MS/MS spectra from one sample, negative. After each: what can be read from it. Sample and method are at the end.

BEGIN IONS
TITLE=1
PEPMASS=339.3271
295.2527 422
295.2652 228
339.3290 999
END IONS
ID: Ion formula C22H43O2-; adduct and structure open. This scan alone may not settle the call. tR 588 s.

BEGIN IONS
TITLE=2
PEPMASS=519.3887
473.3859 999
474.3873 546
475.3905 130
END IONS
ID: Ion formula C28H55O8-; adduct and structure open. This scan alone may not settle the call. (p = 0.95). tR 588 s.
Annotated peaks: 473.3859 C27H53O6- (CH2O2 lost)

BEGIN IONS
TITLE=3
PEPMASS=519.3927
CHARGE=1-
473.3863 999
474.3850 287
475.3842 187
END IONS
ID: Ion formula probably C28H55O8-. (p = 0.72). tR 590 s.
Annotated peaks: 473.3863 C27H53O6- (CH2O2 lost)

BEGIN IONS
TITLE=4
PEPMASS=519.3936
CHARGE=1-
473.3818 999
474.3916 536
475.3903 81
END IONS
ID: Ion formula probably C34H51N2O2-. This scan alone may not settle the call. tR 592 s.

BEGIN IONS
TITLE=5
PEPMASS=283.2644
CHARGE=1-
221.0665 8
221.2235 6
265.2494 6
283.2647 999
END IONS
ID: Ion formula C18H35O2-; adduct and structure open. tR 595 s.

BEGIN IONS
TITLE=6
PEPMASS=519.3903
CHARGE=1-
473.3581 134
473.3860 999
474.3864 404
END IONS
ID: Ion formula probably C28H55O8-. This scan alone may not settle the call. (p = 0.87). tR 596 s.
Annotated peaks: 473.3860 C27H53O6- (CH2O2 lost)

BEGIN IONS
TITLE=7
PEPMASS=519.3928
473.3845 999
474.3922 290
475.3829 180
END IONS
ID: Ion formula probably C28H55O8-. (p = 0.72). tR 599 s.
Annotated peaks: 473.3845 C27H53O6- (CH2O2 lost)

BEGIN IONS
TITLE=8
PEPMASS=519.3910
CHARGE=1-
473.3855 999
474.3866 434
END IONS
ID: Ion formula probably C28H55O8-. (p = 0.72). tR 601 s.
Annotated peaks: 473.3855 C27H53O6- (CH2O2 lost)

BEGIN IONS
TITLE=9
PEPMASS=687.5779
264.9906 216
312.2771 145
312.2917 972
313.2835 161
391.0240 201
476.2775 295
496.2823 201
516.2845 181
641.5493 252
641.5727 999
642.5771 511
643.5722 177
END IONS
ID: Ion formula probably C40H79O8-. This scan alone may not settle the call. Some main peaks are unassigned, so the spectrum may be mixed. The spectrum may be mixed. tR 601 s.

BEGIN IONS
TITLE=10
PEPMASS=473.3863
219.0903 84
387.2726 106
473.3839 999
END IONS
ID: Ion formula probably C27H53O6-. Another ion of the same compound would help confirm this. tR 602 s.

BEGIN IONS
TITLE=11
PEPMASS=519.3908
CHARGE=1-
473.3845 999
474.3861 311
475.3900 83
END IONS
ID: Ion formula probably C28H55O8-. (p = 0.72). tR 603 s.
Annotated peaks: 473.3845 C27H53O6- (CH2O2 lost)

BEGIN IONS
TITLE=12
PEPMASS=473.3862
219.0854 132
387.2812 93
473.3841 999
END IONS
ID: Ion formula probably C27H53O6-. Another ion of the same compound would help confirm this. tR 604 s.

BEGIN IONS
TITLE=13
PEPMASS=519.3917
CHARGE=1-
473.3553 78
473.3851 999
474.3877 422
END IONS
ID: Ion formula probably C28H55O8-. (p = 0.72). tR 606 s.
Annotated peaks: 473.3851 C27H53O6- (CH2O2 lost)

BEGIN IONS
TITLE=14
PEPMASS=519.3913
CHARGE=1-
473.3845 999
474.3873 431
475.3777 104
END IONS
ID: Ion formula probably C28H55O8-. (p = 0.72). tR 609 s.
Annotated peaks: 473.3845 C27H53O6- (CH2O2 lost)

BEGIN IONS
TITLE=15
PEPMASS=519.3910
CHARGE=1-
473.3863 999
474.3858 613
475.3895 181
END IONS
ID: Ion formula C28H55O8-; adduct and structure open. This scan alone may not settle the call. (p = 0.96). tR 612 s.
Annotated peaks: 473.3863 C27H53O6- (CH2O2 lost)

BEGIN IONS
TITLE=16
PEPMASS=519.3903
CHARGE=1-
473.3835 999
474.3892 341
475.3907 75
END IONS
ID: Ion formula probably C28H55O8-. (p = 0.72). tR 614 s.
Annotated peaks: 473.3835 C27H53O6- (CH2O2 lost)

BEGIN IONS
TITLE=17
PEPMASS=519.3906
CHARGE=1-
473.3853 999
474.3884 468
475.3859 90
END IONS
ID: Ion formula probably C28H55O8-. (p = 0.72). tR 615 s.
Annotated peaks: 473.3853 C27H53O6- (CH2O2 lost)

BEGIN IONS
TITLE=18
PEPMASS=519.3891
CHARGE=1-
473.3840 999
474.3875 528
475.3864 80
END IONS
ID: Ion formula C28H55O8-; adduct and structure open. This scan alone may not settle the call. (p = 0.92). tR 619 s.
Annotated peaks: 473.3840 C27H53O6- (CH2O2 lost)

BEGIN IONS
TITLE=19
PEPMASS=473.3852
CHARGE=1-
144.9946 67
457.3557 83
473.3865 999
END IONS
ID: Ion formula probably C27H53O6-. This scan alone may not settle the call. tR 619 s.

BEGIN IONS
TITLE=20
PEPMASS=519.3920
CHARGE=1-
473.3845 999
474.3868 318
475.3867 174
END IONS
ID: Ion formula probably C28H55O8-. (p = 0.72). tR 621 s.
Annotated peaks: 473.3845 C27H53O6- (CH2O2 lost)

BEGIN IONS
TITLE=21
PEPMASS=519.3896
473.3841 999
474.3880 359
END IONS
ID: Ion formula probably C28H55O8-. (p = 0.72). tR 625 s.
Annotated peaks: 473.3841 C27H53O6- (CH2O2 lost)

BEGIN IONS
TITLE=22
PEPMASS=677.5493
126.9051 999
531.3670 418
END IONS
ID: Likely inorganic or metal-containing ion. This scan alone may not settle the call. (p = 0.78). tR 632 s.

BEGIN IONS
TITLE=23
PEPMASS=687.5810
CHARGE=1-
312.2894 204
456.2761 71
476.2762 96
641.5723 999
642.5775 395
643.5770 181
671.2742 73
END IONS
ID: Likely inorganic or metal-containing ion. (p = 0.80). tR 634 s.

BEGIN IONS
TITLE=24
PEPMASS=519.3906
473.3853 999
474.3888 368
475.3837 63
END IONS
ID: Ion formula probably C28H55O8-. (p = 0.72). tR 638 s.
Annotated peaks: 473.3853 C27H53O6- (CH2O2 lost)

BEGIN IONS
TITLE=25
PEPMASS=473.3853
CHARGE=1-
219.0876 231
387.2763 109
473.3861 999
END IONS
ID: Ion formula C27H53O6-; adduct and structure open. This scan alone may not settle the call. (p = 0.92). tR 638 s.
Annotated peaks: 219.0876 C9H15O6-; 387.2763 C21H39O6- (C6H14 lost); 473.3861 precursor

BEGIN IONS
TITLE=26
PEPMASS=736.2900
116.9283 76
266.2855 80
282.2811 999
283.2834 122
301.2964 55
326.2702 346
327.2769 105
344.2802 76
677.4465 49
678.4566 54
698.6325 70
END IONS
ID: No confident match or formula. tR 644 s.

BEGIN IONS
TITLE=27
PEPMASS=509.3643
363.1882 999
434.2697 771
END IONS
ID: Ion formula probably C33H49O4-. This scan alone may not settle the call. Some main peaks are unassigned, so the spectrum may be mixed. tR 645 s.

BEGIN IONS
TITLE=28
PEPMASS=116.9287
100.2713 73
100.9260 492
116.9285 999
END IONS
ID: Likely inorganic or metal-containing ion. This scan alone may not settle the call. (p = 0.78). tR 646 s.

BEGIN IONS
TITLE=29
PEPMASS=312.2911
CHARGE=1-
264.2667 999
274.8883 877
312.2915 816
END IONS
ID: Ion formula C19H38NO2-; adduct and structure open. This scan alone may not settle the call. Some main peaks are unassigned, so the spectrum may be mixed. tR 649 s.

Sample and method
Mass spectrometer: Bruker timsTOF
Run type: blank
Data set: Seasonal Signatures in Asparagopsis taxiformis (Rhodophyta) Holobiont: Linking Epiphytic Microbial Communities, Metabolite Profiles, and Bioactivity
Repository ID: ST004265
